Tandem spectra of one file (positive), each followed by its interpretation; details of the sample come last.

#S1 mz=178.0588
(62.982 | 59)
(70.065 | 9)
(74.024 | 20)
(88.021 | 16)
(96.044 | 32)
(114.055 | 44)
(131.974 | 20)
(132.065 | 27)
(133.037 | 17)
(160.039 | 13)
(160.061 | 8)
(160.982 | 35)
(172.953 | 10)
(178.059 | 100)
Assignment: The ion is C6H9N3NaO2+. This scan alone may not settle the call. RT = 0.3 min

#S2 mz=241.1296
(95.061 | 9) <C5H7N2+ (piece *Cc1cncn1C)>
(96.068 | 18)
(97.076 | 6) <C5H9N2+ (piece *Cc1cncn1C)>
(109.076 | 67) <C6H9N2+>
(114.893 | 6)
(120.966 | 6)
(126.103 | 24) <C6H12N3+>
(142.948 | 13)
(153.066 | 14) <C7H9N2O2+ (piece *C(Cc1cncn1C)C(=O)O)>
(170.092 | 30) <C7H12N3O2+ (piece *NC(Cc1cncn1C)C(=O)O)>
(180.904 | 28)
(182.902 | 7)
(224.103 | 7) <C10H14N3O3+>
(241.129 | 100) <C10H17N4O3+ precursor>
Assignment: Likely Anserine, Cn1cncc1CC(NC(=O)CCN)C(=O)O (C10H16N4O3, [M+H]+). Class: Peptidomimetics. (p = 0.83). RT = 0.3 min.
Chance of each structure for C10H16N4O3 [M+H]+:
- Anserine, Cn1cncc1CC(NC(=O)CCN)C(=O)O 0.83
- not listed 0.17

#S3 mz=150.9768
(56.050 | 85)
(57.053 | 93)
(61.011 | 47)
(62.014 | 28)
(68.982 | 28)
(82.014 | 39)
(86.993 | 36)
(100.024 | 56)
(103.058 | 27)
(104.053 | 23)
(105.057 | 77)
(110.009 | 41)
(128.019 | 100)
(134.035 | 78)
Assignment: No annotation. RT = 0.3 min

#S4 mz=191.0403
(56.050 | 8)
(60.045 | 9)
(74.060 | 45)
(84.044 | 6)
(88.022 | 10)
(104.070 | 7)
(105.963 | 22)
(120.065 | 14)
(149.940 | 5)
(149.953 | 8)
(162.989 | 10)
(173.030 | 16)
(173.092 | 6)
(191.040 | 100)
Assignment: Neutral losses: H2O to 173.030. Small ions: 120.065 C4H10NO3+. RT = 0.3 min

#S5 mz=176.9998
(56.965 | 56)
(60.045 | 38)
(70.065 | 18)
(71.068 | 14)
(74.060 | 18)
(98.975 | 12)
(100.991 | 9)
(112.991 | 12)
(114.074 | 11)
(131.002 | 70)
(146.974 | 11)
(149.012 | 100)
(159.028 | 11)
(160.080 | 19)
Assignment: No confident match or formula. RT = 0.3 min

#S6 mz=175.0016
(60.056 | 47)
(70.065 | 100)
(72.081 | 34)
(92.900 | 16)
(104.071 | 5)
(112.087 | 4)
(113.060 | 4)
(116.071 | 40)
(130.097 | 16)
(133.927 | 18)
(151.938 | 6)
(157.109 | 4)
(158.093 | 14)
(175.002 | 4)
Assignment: Best ion formula, uncertain: C5H4KN4O+. Another ion of the same compound would help confirm this. Much of the strong signal is not assigned to this ion. RT = 0.3 min

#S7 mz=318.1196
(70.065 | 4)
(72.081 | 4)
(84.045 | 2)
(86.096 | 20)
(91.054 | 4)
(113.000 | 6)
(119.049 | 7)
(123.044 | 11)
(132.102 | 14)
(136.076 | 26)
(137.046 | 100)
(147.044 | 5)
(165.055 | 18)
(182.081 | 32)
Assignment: Candidate ion formulas, none certain: C14H16N5O4+ 0.54. Top candidate: [M+H]+ of C14H15N5O4. Under C14H16N5O4+: fragment formulas: 182.081 C9H12NO3+, 165.055 C9H9O3+, 147.044 C9H7O2+, 137.046 C5H5N4O+, 136.076 C8H10NO+, 123.044 C7H7O2+, 119.049 C8H7O+, 72.081 C4H10N+. RT = 0.4 min

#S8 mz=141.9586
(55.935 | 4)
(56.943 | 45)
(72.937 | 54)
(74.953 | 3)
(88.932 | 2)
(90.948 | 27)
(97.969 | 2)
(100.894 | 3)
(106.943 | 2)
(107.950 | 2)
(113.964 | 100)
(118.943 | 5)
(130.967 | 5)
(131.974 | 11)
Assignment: Likely inorganic or metal-containing ion. (p = 0.80). RT = 0.4 min

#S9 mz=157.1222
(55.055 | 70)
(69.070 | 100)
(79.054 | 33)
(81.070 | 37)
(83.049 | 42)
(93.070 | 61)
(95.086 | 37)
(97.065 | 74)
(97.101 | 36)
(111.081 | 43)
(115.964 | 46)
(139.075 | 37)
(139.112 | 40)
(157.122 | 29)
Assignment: Neutral losses: H2O to 139.112, C2H6O to 111.081, C2H4O2 to 97.101. Small ions: 139.112 C9H15O+, 111.081 C7H11O+, 97.101 C7H13+, 97.065 C6H9O+, 95.086 C7H11+, 83.049 C5H7O+, 81.070 C6H9+, 69.070 C5H9+, 55.055 C4H7+. RT = 0.4 min

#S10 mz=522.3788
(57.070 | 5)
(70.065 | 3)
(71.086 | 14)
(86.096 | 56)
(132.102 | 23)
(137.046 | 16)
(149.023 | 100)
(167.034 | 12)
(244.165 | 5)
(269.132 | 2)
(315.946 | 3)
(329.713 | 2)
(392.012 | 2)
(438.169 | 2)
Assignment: Small ions: 137.046 C5H5N4O+, 132.102 C6H14NO2+, 86.096 C5H12N+, 71.086 C5H11+. Possible markers: 86.096 (leucine or isoleucine immonium). RT = 0.4 min

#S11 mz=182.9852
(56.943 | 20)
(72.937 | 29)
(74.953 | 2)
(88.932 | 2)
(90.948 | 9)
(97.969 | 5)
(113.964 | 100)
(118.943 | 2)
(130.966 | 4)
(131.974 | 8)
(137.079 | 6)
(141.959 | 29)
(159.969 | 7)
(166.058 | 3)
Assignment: Likely inorganic or metal-containing ion. (p = 0.80). RT = 0.4 min

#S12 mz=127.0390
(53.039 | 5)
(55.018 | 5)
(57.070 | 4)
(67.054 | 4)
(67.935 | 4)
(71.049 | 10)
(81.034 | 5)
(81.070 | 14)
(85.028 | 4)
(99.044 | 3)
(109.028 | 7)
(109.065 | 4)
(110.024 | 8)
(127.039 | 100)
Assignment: The ion is C6H7O3+. RT = 0.4 min

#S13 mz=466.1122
(84.044 | 44) <C4H6NO+>
(116.016 | 48) <C4H6NOS+>
(152.016 | 46) <C7H6NOS+>
(153.000 | 34) <C7H5O2S+>
(154.032 | 39) <C7H8NOS+>
(155.016 | 100) <C7H7O2S+>
(162.022 | 53) <C5H8NO3S+>
(180.995 | 47) <C8H5O3S+>
(198.022 | 28) <C8H8NO3S+>
(216.032 | 51) <C8H10NO4S+>
(319.059 | 99) <C11H15N2O7S+>
(337.070 | 79) <C11H17N2O8S+>
(391.080 | 32) <C14H19N2O9S+>
(466.113 | 28) <C16H24N3O11S+ precursor>
Assignment: C16H24N3O11S+; most likely C16H23N3O11S as [M+H]+. No structure assigned. Class: Carboxylic acids and derivatives. (p = 0.86). RT = 0.4 min

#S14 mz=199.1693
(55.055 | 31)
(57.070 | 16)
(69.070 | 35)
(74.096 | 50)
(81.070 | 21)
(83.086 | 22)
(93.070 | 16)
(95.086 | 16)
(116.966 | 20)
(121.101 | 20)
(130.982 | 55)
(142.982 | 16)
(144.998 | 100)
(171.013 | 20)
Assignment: The ion is C12H23O2+. Much of the strong signal is not assigned to this ion. RT = 0.4 min

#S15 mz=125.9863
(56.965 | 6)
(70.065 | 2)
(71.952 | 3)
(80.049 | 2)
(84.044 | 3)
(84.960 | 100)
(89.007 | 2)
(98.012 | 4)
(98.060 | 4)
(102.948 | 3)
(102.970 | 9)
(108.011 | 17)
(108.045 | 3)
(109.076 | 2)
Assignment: Reads as calcium adduct ion (CaC3H4NO2+). (p = 0.65). RT = 0.4 min

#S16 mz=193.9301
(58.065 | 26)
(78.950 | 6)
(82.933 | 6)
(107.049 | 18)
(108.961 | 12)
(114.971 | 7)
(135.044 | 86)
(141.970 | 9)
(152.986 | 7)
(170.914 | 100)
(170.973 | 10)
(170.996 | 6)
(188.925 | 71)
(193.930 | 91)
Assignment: No annotation. RT = 0.5 min

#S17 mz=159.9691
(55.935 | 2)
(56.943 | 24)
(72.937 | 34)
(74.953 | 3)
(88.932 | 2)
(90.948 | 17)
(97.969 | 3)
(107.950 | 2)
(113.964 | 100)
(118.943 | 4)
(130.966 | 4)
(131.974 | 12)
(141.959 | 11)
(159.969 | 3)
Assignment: Likely inorganic or metal-containing ion. (p = 0.80). RT = 0.5 min

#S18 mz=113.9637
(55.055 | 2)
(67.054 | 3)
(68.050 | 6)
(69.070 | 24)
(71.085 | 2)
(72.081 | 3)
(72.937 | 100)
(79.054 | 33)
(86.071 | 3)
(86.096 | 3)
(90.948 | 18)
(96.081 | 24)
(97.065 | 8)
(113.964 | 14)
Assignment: Reads as iron adduct ion (FeC2H4NO+). (p = 0.97). RT = 0.5 min

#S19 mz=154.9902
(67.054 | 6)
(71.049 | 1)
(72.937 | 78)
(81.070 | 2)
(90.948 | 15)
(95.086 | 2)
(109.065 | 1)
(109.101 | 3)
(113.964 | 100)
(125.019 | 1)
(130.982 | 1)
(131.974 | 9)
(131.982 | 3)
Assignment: Likely inorganic or metal-containing ion. (p = 0.80). RT = 0.5 min

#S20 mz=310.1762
(70.065 | 100) <C4H8N+>
(72.081 | 5) <C4H10N+>
(83.060 | 7) <C4H7N2+>
(84.044 | 13) <C4H6NO+>
(84.081 | 11) <C5H10N+>
(86.096 | 8) <C5H12N+>
(98.060 | 18) <C5H8NO+>
(116.071 | 17) <C5H10NO2+>
(126.055 | 8) <C6H8NO2+>
(136.076 | 11) <C8H10NO+>
(195.113 | 8) <C10H15N2O2+>
(213.123 | 47) <C10H17N2O3+>
(292.129 | 9)
(310.176 | 42) <C15H24N3O4+ precursor>
Assignment: Likely Pro-Pro-Pro, O=C(O)C1CCCN1C(=O)C1CCCN1C(=O)C1CCCN1 or a close isomer (C15H23N3O4, [M+H]+). Class: Polypeptides. (p = 0.76). RT = 0.5 min.
Chance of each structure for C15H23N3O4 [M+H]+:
- Pro-Pro-Pro, O=C(O)C1CCCN1C(=O)C1CCCN1C(=O)C1CCCN1 0.76
- not listed 0.24

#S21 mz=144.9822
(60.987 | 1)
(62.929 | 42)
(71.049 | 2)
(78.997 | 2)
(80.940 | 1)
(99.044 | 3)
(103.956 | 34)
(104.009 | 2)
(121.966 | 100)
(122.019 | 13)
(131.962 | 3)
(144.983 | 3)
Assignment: Likely inorganic or metal-containing ion. This scan alone may not settle the call. (p = 0.78). RT = 0.5 min

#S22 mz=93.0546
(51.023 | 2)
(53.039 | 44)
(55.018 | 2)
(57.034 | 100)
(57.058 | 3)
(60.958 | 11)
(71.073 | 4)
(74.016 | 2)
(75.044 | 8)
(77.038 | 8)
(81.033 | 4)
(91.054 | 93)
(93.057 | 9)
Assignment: [M+H]+ of C3H8O3; best candidate, uncertain: Glycerol, OCC(O)CO. RT = 0.5 min

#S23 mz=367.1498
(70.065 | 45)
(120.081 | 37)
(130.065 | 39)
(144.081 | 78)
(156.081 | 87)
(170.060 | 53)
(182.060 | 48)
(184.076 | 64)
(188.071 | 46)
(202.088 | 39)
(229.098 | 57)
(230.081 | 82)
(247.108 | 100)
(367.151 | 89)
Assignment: Possibly a dimer of the ion at 184.076. Candidate ion formulas, none certain: C17H23N2O7+ 0.92. Top candidate: [M+H]+ of C17H22N2O7. Under C17H23N2O7+: peaks explained: 247.108 C13H15N2O3+, 230.081 C13H12NO3+, 229.098 C13H13N2O2+, 188.071 C11H10NO2+, 184.076 C12H10NO+, 182.060 C12H8NO+, 170.060 C11H8NO+, 156.081 C11H10N+, 144.081 C10H10N+, 130.065 C9H8N+, 120.081 C8H10N+, 70.065 C4H8N+. RT = 0.5 min

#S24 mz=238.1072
(91.054 | 16) <C7H7+>
(103.054 | 10) <C8H7+>
(119.073 | 17) <C8H9N+•>
(120.081 | 21) <C8H10N+>
(132.081 | 13) <C9H10N+>
(134.904 | 36)
(144.081 | 17) <C10H10N+>
(156.081 | 12) <C11H10N+>
(174.092 | 14) <C11H12NO+>
(186.919 | 14)
(192.102 | 100) <C11H14NO2+>
(196.904 | 12)
(214.915 | 22)
(238.107 | 30) <C12H16NO4+ precursor>
Assignment: C12H16NO4+; most likely C12H15NO4 as [M+H]+. No structure assigned. Class: Carboxylic acids and derivatives. (p = 0.88). RT = 0.5 min.
Chance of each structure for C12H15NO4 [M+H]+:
- O=CC(CO)NC(Cc1ccccc1)C(=O)O (in silico) 0.12
- not listed 0.88

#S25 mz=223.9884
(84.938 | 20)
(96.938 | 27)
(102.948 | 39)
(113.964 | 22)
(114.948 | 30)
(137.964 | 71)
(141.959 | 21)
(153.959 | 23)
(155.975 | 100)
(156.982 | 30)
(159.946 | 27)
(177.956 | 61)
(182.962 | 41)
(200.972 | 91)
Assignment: Likely inorganic or metal-containing ion. (p = 0.80). RT = 0.6 min

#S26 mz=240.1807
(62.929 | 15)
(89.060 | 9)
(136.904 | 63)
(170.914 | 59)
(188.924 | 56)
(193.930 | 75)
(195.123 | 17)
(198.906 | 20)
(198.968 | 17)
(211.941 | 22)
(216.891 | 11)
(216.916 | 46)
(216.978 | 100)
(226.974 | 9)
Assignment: Best ion formula, uncertain: C10H26NO5+. The call may need more than this one scan. Much of the strong signal is not assigned to this ion. RT = 0.6 min

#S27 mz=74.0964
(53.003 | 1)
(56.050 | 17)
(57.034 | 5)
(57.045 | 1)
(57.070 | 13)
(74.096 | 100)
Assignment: The ion is C4H12N+. RT = 0.6 min

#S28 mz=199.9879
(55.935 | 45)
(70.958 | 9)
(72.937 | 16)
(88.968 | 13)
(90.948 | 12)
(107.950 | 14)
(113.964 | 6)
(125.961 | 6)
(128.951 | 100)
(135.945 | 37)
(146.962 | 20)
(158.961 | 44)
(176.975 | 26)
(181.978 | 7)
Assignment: Likely inorganic or metal-containing ion. (p = 0.80). RT = 0.6 min

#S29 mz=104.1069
(58.065 | 5) <C3H8N+>
(60.081 | 25) <C3H10N+>
(60.958 | 1)
(62.060 | 1)
(62.929 | 14)
(86.060 | 1)
(96.053 | 1)
(97.008 | 1)
(104.107 | 100) <C5H14NO+ precursor>
Assignment: Likely Choline, C[N+](C)(C)CCO or a close isomer (C5H14NO, [M]+). Class: Organonitrogen compounds. (p = 0.78). RT = 0.6 min.
Chance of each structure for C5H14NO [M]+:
- Choline, C[N+](C)(C)CCO 0.47
- not listed 0.53

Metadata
Instrument: Q Exactive
Study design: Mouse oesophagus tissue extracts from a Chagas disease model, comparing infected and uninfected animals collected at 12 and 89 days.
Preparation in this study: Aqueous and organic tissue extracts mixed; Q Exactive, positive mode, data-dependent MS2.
Run type: pooled QC
Method: Q Exactive, positive mode, ddMS2
Title: Mice GIMap Oesophagus Positive
MassIVE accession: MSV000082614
